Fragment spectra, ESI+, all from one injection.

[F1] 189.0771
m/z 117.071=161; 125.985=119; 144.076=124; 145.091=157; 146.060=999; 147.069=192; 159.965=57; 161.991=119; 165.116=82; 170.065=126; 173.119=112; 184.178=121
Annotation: Formula candidates: C9H9N4O+ (score 0.25, explains 38%). Retention time: 1.2 min.

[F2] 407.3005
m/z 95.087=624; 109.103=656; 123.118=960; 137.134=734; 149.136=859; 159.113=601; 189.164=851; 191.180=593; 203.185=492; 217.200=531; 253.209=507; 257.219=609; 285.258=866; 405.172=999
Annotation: By mass alone: 137.134 C10H17+, 95.087 C7H11+. Retention time: 9.2 min.

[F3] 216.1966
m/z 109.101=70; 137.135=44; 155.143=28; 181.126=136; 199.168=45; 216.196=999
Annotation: Tentative composition C12H26NO2+. Retention time: 4.6 min.

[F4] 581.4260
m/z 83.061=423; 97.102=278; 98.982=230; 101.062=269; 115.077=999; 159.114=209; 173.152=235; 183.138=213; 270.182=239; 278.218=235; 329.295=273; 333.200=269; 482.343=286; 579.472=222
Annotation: By mass alone: 97.102 C7H13+, 83.061 C4H7N2+. Retention time: 9.3 min.

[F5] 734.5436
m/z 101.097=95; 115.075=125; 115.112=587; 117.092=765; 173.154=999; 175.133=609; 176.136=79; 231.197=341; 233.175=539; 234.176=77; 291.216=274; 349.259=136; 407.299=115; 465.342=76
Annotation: By mass alone: 117.092 C6H13O2+, 101.097 C6H13O+. Retention time: 9.8 min.

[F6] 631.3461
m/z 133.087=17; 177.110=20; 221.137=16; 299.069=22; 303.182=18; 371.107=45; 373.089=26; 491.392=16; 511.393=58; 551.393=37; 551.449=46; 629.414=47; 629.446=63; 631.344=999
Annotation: Mass differences fit SO3 to 551.393. Retention time: 8.3 min.

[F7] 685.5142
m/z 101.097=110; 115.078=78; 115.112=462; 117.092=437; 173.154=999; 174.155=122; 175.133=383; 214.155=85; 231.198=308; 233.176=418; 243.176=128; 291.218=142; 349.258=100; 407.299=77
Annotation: By mass alone: 117.092 C6H13O2+, 115.112 C7H15O+. Retention time: 9.4 min.

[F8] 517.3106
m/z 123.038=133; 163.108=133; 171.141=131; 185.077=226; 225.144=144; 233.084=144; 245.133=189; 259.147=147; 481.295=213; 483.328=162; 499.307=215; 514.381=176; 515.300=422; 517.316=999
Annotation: Tentative composition C30H45O7+. This spectrum alone may not be enough to confirm it. Retention time: 5.1 min.

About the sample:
Organism: Homo sapiens
Instrument: maXis
Preparation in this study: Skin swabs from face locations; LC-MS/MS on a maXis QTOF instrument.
Sample: treatment: Colgate facial cleanser; material: facial skin swab; time: day 1, 0 hours after first use
Data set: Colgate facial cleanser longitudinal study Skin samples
